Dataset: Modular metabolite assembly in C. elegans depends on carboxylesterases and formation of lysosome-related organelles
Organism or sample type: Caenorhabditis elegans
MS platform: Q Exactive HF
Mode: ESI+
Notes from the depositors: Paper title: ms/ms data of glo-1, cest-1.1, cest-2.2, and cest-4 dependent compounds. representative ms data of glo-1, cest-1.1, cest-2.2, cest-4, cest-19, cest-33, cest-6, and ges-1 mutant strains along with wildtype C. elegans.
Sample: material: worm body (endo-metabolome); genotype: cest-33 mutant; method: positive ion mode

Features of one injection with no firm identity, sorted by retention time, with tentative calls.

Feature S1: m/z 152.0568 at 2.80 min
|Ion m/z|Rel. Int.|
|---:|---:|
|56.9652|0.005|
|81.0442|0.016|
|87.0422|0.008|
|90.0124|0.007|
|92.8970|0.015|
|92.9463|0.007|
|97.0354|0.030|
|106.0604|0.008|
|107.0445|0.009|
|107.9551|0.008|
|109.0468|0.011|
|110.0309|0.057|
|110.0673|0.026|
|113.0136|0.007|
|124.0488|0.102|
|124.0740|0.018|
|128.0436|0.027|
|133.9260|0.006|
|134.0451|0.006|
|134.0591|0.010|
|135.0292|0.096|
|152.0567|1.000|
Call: The ion is C5H6N5O+. A better scan would help confirm this.

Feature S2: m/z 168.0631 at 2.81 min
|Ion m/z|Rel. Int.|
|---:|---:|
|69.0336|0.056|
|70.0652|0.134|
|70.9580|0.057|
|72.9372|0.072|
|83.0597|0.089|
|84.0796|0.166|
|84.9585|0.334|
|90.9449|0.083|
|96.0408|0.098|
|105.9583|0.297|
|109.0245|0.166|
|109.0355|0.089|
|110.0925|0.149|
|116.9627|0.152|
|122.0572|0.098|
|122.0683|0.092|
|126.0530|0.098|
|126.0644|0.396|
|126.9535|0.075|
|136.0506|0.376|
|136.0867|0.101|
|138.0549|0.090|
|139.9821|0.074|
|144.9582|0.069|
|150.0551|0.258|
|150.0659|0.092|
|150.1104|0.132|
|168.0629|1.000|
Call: Ion formula probably C6H11NNaO3+.

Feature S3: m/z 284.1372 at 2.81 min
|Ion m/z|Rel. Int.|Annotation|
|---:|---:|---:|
|152.0568|1.000|C7H8N2O2+•|
|153.0407|0.035||
|198.9954|0.029||
|224.0529|0.043||
|225.0733|0.063||
|240.1471|0.393||
|258.1577|0.109||
Call: Ion formula probably C14H19N3NaO2+. This ion alone may not settle the call.

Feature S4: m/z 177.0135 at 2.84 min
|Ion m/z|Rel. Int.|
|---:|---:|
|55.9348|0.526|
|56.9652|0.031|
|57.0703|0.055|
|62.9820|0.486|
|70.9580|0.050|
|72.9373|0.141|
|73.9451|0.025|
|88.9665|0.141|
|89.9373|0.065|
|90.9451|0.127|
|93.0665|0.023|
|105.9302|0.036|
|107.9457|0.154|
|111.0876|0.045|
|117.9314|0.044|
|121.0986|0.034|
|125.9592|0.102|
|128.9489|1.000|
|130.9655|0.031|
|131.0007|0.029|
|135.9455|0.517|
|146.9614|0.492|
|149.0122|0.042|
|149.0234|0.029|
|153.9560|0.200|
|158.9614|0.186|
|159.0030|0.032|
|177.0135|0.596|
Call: Likely inorganic or metal-containing ion.

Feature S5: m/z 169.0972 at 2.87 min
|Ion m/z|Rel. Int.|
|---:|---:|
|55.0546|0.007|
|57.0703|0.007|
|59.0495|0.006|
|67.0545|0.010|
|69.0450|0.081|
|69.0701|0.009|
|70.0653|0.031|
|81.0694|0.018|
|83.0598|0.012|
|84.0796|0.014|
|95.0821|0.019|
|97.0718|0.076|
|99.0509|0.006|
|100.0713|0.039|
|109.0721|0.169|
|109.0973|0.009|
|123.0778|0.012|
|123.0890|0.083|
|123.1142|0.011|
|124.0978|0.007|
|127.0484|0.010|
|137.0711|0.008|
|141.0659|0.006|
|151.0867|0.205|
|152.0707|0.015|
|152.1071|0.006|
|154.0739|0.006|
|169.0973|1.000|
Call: The ion is C8H13N2O2+. A better scan would help confirm this.

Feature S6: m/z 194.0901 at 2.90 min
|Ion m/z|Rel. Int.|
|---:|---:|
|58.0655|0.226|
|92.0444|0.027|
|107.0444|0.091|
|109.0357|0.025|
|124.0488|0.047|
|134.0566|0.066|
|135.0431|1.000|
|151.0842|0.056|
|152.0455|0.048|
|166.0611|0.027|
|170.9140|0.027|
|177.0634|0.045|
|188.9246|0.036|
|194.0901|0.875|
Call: Ion formula probably C7H13N3NaO2+.

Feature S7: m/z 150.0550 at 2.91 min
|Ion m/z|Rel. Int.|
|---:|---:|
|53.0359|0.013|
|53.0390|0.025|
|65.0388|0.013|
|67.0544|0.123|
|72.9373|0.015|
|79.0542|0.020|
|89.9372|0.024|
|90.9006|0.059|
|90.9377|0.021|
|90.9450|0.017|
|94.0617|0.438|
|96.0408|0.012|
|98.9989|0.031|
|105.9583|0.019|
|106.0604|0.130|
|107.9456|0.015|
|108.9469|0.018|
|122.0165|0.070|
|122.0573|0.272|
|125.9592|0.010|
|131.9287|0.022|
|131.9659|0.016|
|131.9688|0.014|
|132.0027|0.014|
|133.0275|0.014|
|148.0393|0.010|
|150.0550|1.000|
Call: Ion formula probably C8H8NO2+. The call may need more than this one scan.

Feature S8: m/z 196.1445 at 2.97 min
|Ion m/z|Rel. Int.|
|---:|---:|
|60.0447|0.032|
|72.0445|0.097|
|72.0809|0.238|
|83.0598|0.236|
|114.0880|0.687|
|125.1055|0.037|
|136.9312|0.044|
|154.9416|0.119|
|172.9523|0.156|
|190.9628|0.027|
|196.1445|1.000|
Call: Ion formula probably C10H18N3O+. This ion alone may not settle the call.

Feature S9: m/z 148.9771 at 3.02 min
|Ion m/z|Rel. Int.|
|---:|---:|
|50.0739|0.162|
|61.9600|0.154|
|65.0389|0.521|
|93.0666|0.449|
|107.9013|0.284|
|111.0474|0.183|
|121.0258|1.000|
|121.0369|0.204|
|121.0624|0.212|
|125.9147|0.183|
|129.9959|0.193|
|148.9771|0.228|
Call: Reads as iron adduct ion (FeC2H7NO3+). A better scan would help confirm this.

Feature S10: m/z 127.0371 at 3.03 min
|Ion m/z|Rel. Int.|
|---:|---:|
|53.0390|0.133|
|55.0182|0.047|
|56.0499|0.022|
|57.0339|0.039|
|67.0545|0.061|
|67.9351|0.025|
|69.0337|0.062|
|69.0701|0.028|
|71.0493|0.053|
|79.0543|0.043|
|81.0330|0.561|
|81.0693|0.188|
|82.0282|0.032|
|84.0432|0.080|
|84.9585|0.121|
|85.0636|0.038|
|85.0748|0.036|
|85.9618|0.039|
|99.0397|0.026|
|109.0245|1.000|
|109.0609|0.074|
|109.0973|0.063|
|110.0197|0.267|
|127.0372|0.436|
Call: Low-mass fragments fit 81.0330 C5H5O+. No confident formula. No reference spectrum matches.

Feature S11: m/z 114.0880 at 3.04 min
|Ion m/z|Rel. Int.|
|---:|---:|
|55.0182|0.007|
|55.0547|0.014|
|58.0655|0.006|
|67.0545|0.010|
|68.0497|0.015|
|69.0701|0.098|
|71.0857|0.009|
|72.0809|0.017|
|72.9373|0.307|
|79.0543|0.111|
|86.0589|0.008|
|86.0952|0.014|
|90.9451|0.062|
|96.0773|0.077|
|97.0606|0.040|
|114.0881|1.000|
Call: Losses from the precursor: NH3 to 97.0606, H2O to 96.0773. No confident formula. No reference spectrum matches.

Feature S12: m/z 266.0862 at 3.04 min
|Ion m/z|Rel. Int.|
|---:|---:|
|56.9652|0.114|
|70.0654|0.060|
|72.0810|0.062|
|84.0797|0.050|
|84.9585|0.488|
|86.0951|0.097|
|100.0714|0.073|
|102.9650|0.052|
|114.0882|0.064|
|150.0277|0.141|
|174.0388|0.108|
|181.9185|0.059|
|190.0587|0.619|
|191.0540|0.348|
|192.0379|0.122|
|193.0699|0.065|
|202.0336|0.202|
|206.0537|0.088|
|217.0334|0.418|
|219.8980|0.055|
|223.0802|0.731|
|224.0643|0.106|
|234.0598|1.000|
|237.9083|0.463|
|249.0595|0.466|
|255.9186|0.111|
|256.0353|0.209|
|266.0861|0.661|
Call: Losses from the precursor: C2H5NO2 to 191.0540. Low-mass fragments fit 174.0388 C6H8NO5+. No confident formula. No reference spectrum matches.

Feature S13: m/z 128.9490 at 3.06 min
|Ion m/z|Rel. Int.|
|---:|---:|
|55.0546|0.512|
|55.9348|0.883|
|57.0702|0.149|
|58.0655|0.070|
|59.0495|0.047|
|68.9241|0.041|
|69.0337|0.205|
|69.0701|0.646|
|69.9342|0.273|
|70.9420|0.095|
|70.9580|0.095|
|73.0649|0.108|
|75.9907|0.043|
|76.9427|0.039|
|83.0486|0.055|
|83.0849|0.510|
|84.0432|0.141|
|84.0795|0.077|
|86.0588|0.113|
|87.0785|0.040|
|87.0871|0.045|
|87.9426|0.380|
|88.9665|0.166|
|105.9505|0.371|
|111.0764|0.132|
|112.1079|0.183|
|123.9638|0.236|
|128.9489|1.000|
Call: No confident formula. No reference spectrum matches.

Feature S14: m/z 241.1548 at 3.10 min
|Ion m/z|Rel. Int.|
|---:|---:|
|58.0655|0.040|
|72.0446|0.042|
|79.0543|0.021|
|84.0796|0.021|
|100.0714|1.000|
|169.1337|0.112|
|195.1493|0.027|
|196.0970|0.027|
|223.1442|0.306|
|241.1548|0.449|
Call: Ion formula probably C12H21N2O3+. The call may need more than this one scan. Some main peaks are unassigned, so the spectrum may be mixed.

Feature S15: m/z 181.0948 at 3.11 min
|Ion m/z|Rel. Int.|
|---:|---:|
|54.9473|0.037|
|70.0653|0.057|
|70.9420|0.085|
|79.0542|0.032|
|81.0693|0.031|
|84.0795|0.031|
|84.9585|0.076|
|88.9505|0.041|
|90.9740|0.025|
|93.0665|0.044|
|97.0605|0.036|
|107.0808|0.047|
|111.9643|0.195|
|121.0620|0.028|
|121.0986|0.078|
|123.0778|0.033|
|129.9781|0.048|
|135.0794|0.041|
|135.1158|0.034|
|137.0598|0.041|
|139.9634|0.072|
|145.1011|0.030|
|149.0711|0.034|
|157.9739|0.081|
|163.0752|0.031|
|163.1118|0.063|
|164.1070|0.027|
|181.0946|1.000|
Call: Ion formula probably C7H14N2NaO2+. This ion alone may not settle the call.

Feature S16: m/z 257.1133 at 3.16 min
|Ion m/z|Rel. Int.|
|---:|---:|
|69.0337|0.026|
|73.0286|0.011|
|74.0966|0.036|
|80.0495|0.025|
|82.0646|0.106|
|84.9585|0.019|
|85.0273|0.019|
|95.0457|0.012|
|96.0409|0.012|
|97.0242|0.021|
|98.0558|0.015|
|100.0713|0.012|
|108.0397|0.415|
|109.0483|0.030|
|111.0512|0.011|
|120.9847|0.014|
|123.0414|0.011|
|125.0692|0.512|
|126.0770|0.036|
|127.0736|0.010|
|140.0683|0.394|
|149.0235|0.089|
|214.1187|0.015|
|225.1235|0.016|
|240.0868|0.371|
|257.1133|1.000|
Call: Losses from the precursor: C5H8O4 to 125.0692. Low-mass fragments fit 109.0483 C3H9O4+, 82.0646 C5H8N+. No confident formula. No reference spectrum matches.

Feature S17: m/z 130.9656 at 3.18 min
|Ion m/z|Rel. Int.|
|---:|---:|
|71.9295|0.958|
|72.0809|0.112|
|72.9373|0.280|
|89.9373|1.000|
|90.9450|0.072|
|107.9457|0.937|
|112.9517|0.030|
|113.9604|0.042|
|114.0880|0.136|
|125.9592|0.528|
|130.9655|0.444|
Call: Likely inorganic or metal-containing ion.

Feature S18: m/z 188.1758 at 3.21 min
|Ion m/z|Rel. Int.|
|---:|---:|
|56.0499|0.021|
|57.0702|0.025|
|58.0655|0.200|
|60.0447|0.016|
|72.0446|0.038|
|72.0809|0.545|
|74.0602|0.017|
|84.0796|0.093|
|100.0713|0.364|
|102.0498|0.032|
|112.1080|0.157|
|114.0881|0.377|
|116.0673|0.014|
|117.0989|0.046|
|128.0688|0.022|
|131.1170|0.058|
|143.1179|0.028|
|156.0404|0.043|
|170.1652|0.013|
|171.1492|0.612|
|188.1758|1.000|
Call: The ion is C9H22N3O+. This ion alone may not settle the call.

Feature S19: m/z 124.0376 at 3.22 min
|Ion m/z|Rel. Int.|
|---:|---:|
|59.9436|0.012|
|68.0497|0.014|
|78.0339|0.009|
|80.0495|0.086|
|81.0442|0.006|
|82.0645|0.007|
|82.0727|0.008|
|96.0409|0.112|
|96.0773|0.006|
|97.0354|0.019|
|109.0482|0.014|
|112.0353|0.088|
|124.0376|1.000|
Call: Losses from the precursor: CO to 96.0409. No confident formula. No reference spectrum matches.
